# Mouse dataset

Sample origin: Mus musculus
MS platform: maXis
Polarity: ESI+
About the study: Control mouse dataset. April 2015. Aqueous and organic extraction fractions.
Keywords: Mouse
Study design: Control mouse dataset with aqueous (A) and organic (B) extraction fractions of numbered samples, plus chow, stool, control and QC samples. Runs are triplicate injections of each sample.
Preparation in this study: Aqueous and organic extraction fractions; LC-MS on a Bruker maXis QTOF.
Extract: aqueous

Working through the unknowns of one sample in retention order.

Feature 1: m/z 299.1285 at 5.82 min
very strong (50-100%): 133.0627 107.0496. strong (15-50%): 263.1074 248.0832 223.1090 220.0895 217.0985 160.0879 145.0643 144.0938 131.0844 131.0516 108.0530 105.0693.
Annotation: Ion formula probably C18H19O4+. Some main peaks are unassigned, so the spectrum may be mixed.

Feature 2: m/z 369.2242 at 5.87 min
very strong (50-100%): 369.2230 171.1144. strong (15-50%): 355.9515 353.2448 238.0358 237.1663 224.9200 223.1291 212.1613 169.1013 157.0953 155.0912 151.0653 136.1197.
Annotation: Ion formula probably C18H34NaO6+. This ion alone may not settle the call.

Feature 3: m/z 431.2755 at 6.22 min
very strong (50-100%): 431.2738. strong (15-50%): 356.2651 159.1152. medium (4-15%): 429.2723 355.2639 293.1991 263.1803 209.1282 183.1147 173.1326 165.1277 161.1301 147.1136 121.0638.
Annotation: Ion formula probably C24H40NaO5+.

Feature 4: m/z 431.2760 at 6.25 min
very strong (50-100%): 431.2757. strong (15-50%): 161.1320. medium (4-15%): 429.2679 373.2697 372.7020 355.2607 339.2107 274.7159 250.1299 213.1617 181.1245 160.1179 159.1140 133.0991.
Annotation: Ion formula probably C24H40NaO5+.

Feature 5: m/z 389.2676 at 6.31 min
very strong (50-100%): 355.2608 353.2463 [C24H33O2+ (2 H2O lost)] 335.2357 [C24H31O+ (3 H2O lost)] 159.1164 [C12H15+]. strong (15-50%): 356.2648 337.2516 213.1618 [C16H21+] 185.1320 [C14H17+] 173.1311 [C13H17+] 161.1310 [C12H17+] 157.1000 [C12H13+] 147.1162 [C11H15+] 145.0999 [C11H13+] 133.1005 [C10H13+].
Annotation: The ion is C24H37O4+. Class: Steroids and steroid derivatives. (p = 1.00)

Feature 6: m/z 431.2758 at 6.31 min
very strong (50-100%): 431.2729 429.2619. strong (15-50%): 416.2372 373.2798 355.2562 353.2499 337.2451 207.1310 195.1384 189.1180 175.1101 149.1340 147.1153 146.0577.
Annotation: Ion formula probably C24H40NaO5+.

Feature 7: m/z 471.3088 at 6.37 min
very strong (50-100%): 431.2756 [C26H39O5+ (C3H4 lost)] 429.2596 [C26H37O5+ (C3H6 lost)] 355.2597 [C24H35O2+] 187.1477 [C14H19+] 173.1309 [C13H17+] 159.1153 [C12H15+] 121.1011 [C9H13+]. strong (15-50%): 448.2357 447.2316 407.2897 219.1393 191.1417 [C13H19O+] 189.1685 105.0697 [C8H9+].
Annotation: Ion formula probably C29H43O5+. (p = 0.87).
Ranked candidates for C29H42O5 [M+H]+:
  C=C1CCC2(C(=O)O)CCC3(C)C(=CCC4C5(C)CC(O)C(O)C(C)(C=O)C5CCC43C)C2C1, p=0.07
  C=C1CCC23CCC4(C)C5(C)CCC6C(C)(CO)C(O)CCC6(C)C5C5OC5C4(OC2=O)C3C1, p=0.05
  something else, p=0.88

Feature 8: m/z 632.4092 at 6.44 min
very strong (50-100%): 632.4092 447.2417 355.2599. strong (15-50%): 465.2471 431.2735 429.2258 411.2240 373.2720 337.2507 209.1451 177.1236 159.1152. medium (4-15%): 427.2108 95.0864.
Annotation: By mass alone: 95.0864 C7H11+.

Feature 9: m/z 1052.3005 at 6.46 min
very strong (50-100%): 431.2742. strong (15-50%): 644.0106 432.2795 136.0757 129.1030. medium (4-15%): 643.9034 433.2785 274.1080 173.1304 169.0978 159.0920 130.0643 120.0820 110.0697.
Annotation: By mass alone: 136.0757 C8H10NO+, 130.0643 C9H8N+. Often a marker: 136.0757 (tyrosine immonium); isomers are possible.

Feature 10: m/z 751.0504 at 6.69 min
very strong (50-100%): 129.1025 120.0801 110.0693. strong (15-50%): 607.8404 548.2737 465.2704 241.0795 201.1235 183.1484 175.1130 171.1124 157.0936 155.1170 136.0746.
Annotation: By mass alone: 120.0801 C8H10N+. Often a marker: 120.0801 (phenylalanine immonium); isomers are possible.

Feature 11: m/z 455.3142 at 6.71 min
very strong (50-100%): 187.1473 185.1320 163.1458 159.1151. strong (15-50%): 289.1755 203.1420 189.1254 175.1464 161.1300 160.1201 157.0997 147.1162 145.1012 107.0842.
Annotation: The ion is C29H43O4+.

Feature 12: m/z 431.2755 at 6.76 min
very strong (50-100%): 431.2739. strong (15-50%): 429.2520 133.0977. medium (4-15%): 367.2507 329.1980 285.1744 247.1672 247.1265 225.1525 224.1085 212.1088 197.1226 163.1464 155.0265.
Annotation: Ion formula probably C24H40NaO5+. This scan alone may not settle the call.

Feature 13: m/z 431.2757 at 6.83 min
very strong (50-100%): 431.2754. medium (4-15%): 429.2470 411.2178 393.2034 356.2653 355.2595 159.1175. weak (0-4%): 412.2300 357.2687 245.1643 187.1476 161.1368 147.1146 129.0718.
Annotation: Ion formula probably C24H40NaO5+.

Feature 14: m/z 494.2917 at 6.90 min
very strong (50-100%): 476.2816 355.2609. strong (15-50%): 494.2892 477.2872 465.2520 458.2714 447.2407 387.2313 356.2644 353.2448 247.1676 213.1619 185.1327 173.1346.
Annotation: Precursor loses H2O to 476.2816, 2 H2O to 458.2714. Ranked ion formulas (unconfirmed): C27H44NO5S+ 0.88. Assuming C27H44NO5S+: assigned ions: 476.2816 C27H42NO4S+, 458.2714 C27H40NO3S+, 387.2313 C24H35O2S+, 355.2609 C24H35O2+, 353.2448 C24H33O2+, 247.1676 C16H23O2+, 213.1619 C16H21+, 185.1327 C14H17+, 173.1346 C10H21S+.

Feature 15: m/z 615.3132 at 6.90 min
very strong (50-100%): 313.1508. strong (15-50%): 615.3149 [precursor] 325.1502 314.1519 202.0828. medium (4-15%): 490.2260 367.1646 326.1540 315.1575 281.1646 [C18H21N2O+] 180.1023 [C10H14NO2+] 146.0586.
Annotation: [M+Na]+ of C33H44N4O6, probably Urobilinogen, CCC1=C(C)C(Cc2[nH]c(Cc3[nH]c(CC4NC(=O)C(C)=C4CC)c(C)c3CCC(=O)O)c(CCC(=O)O)c2C)NC1=O. Class: Tetrapyrroles and derivatives. (p = 0.70).
Ranked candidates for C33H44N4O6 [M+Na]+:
  Urobilinogen, CCC1=C(C)C(Cc2[nH]c(Cc3[nH]c(CC4NC(=O)C(C)=C4CC)c(C)c3CCC(=O)O)c(CCC(=O)O)c2C)NC1=O, p=0.70
  CCC1=C(C)C(Cc2[nH]c(Cc3[nH]c(CC4NC(=O)C(CC)=C4C)c(C)c3CCC(=O)O)c(CCC(=O)O)c2C)NC1=O, p=0.08
  something else, p=0.22

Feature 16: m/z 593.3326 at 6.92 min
very strong (50-100%): 180.1016 [C10H14NO2+]. strong (15-50%): 343.1635 [C19H23N2O4+] 303.1695 [C17H23N2O3+]. medium (4-15%): 468.2466 [C26H34N3O5+] 344.1699 304.1718 181.1040 124.0760 [C7H10NO+].
Annotation: Tentatively Urobilinogen, CCC1=C(C)C(Cc2[nH]c(Cc3[nH]c(CC4NC(=O)C(C)=C4CC)c(C)c3CCC(=O)O)c(CCC(=O)O)c2C)NC1=O (C33H44N4O6, [M+H]+). (p = 0.69).
Ranked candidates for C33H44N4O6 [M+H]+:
  Urobilinogen, CCC1=C(C)C(Cc2[nH]c(Cc3[nH]c(CC4NC(=O)C(C)=C4CC)c(C)c3CCC(=O)O)c(CCC(=O)O)c2C)NC1=O, p=0.69
  CCC1=C(C)C(Cc2[nH]c(Cc3[nH]c(CC4NC(=O)C(CC)=C4C)c(C)c3CCC(=O)O)c(CCC(=O)O)c2C)NC1=O, p=0.06
  something else, p=0.25

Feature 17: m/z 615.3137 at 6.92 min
very strong (50-100%): 313.1506 202.0823. strong (15-50%): 615.3110 325.1506 314.1541. medium (4-15%): 490.2311 326.1525 281.1624 203.0858 190.0808 [C6H12N3O4+] 180.1031 147.0666 [C7H7N4+] 146.0568 [C7H9NNaO+] 129.1003.
Annotation: [M+Na]+ of C33H44N4O6, probably Urobilinogen, CCC1=C(C)C(Cc2[nH]c(Cc3[nH]c(CC4NC(=O)C(C)=C4CC)c(C)c3CCC(=O)O)c(CCC(=O)O)c2C)NC1=O. Class: Tetrapyrroles and derivatives. (p = 0.70).
Ranked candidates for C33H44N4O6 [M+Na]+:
  Urobilinogen, CCC1=C(C)C(Cc2[nH]c(Cc3[nH]c(CC4NC(=O)C(C)=C4CC)c(C)c3CCC(=O)O)c(CCC(=O)O)c2C)NC1=O, p=0.70
  CCC1=C(C)C(Cc2[nH]c(Cc3[nH]c(CC4NC(=O)C(CC)=C4C)c(C)c3CCC(=O)O)c(CCC(=O)O)c2C)NC1=O, p=0.08
  something else, p=0.22

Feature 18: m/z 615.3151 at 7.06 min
very strong (50-100%): 325.1510 313.1507 202.0832 [C10H13NNaO2+]. strong (15-50%): 615.3098 [precursor] 315.1654 314.1547. medium (4-15%): 327.1656 326.1558 316.1715 281.1615 203.0836 148.0719 146.0567.
Annotation: [M+Na]+ of C33H44N4O6, probably Urobilinogen, CCC1=C(C)C(Cc2[nH]c(Cc3[nH]c(CC4NC(=O)C(C)=C4CC)c(C)c3CCC(=O)O)c(CCC(=O)O)c2C)NC1=O. Class: Tetrapyrroles and derivatives. (p = 0.71).
Ranked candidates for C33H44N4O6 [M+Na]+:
  Urobilinogen, CCC1=C(C)C(Cc2[nH]c(Cc3[nH]c(CC4NC(=O)C(C)=C4CC)c(C)c3CCC(=O)O)c(CCC(=O)O)c2C)NC1=O, p=0.71
  CCC1=C(C)C(Cc2[nH]c(Cc3[nH]c(CC4NC(=O)C(CC)=C4C)c(C)c3CCC(=O)O)c(CCC(=O)O)c2C)NC1=O, p=0.08
  something else, p=0.21

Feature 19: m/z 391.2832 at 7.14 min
very strong (50-100%): 355.2593 327.2679 [C23H35O+ (CH2O2 + H2O lost)] 159.1170 [C12H15+] 147.1170 [C11H15+] 133.1006 [C10H13+]. strong (15-50%): 373.2720 [C24H37O3+ (H2O lost)] 337.2497 [C24H33O+ (3 H2O lost)] 211.1478 [C16H19+] 201.1650 171.1169 [C13H15+] 161.1321 [C12H17+] 157.1018 [C12H13+] 107.0853 [C8H11+] 105.0687 [C8H9+].
Annotation: The ion is C24H39O4+. Class: Steroids and steroid derivatives. (p = 1.00).
Ranked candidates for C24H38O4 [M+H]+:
  CC(CCC(=O)O)C1CCC2C3CC(=O)C4CC(O)CCC4(C)C3CCC12C, p=0.09
  3alpha,12beta-Dihydroxy-5beta-chol-9(11)-en-24-oic Acid, CC(CCC(=O)O)C1CCC2C3CCC4CC(O)CCC4(C)C3=CC(O)C12C, p=0.07
  3a,7k-chenodeoxy-cholic-acid, CC(CCC(=O)O)C1CCC2C3C(=O)CC4CC(O)CCC4(C)C3CCC12C, p=0.07
  something else, p=0.77

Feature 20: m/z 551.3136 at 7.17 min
very strong (50-100%): 551.3138 [precursor] 533.3016 [C29H45N2O5S+ (H2O lost)]. strong (15-50%): 535.2994 534.3061 455.3125 356.2674 355.2637 303.2282 [C15H31N2O4+] 247.1651 [C11H23N2O4+]. medium (4-15%): 387.2310 304.2308 [C16H34NO2S+] 301.2162 [C20H29O2+] 273.1878 [C15H29O2S+] 159.1131 [C7H15N2O2+].
Annotation: Ion formula probably C29H47N2O6S+. (p = 0.56)

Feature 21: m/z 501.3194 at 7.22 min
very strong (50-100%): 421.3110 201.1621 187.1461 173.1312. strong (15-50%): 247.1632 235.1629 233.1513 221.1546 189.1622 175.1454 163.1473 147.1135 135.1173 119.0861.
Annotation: The ion is C30H45O6+.

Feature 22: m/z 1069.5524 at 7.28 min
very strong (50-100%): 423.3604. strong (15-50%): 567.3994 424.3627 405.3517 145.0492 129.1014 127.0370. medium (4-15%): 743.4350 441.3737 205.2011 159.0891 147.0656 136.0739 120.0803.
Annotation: By mass alone: 120.0803 C8H10N+. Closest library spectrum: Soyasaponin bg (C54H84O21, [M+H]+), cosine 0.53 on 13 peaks; too weak to name it.

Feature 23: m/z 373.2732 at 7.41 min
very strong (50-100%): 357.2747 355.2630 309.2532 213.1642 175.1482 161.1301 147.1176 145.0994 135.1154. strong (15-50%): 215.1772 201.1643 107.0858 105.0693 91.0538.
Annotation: The ion is C24H37O3+.

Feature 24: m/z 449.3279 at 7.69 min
very strong (50-100%): 289.2153 [C19H29O2+] 271.2055 [C19H27O+]. strong (15-50%): 432.3178 290.2187 253.1922. medium (4-15%): 413.3057 [C27H41O3+ (2 H2O lost)] 355.2626 [C24H35O2+ (C3H10O3 lost)] 309.2349 254.1979 171.1144 159.1154 [C12H15+] 149.1301 147.1138 145.1017 [C11H13+].
Annotation: The ion is C27H45O5+. This scan alone may not settle the call. (p = 0.91).
Ranked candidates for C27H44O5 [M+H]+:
  Paniculogenin, CC1COC2(OC3CC4C5CC(O)C6CC(O)CCC6(C)C5CCC4(C)C3C2C)C(O)C1, p=0.13
  CC1C2C(CC3C4CCC5CC(O)CC(O)C5(C)C4CCC32C)OC12CCC(C)(O)CO2, p=0.08
  CC1COC(C2(O)OC3CC4C5CCC6CC(O)CCC6(C)C5CC(O)C4(C)C3C2C)C1, p=0.04
  something else, p=0.75

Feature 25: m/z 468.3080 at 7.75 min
very strong (50-100%): 184.0726 [C5H15NO4P+]. medium (4-15%): 185.0750 124.9999 [C2H6O4P+].
Annotation: The ion is C22H47NO7P+. This scan alone may not settle the call. (p = 0.96)

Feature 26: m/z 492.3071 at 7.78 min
very strong (50-100%): 184.0725 [C5H15NO4P+]. strong (15-50%): 492.3069 [precursor] 146.9804 104.1050. medium (4-15%): 472.2812 458.7469 449.2579 437.2607 413.2302 255.2103 [C19H27+] 183.1188 173.0959 [C12H13O+] 166.0599 131.0865.
Annotation: Tentatively the lipid LPC 16:2 (C24H46NO7P, [M+H]+). This scan alone may not settle the call. (p = 0.57)

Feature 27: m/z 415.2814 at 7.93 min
very strong (50-100%): 415.2819 [precursor]. strong (15-50%): 413.2618. medium (4-15%): 358.2823 357.2771 195.1362. weak (0-4%): 339.2609 275.2013 [C18H27O2+] 263.2010 [C17H27O2+] 243.2103 [C18H27+] 201.1622 181.1232 161.1356 119.0853 [C9H11+] 109.1006 [C8H13+].
Annotation: The ion is C24H40NaO4+. (p = 1.00)

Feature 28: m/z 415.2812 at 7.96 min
very strong (50-100%): 415.2802 [precursor]. strong (15-50%): 413.2645 357.2802 [C24H37O2+ (H3NaO2 lost)]. medium (4-15%): 358.2782 247.1680 [C16H23O2+] 175.1487 [C13H19+] 161.1301 149.1317 [C11H17+] 147.1155 [C11H15+] 135.1183 119.0857 [C9H11+]. weak (0-4%): 337.2477 [C22H34NaO+ (C2H6O3 lost)] 219.1725 189.1604.
Annotation: The ion is C24H40NaO4+. Class: Steroids and steroid derivatives. (p = 1.00)

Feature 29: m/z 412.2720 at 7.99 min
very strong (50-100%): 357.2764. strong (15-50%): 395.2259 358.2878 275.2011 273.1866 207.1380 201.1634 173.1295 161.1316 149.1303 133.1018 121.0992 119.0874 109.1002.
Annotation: By mass alone: 161.1316 C12H17+, 133.1018 C10H13+.
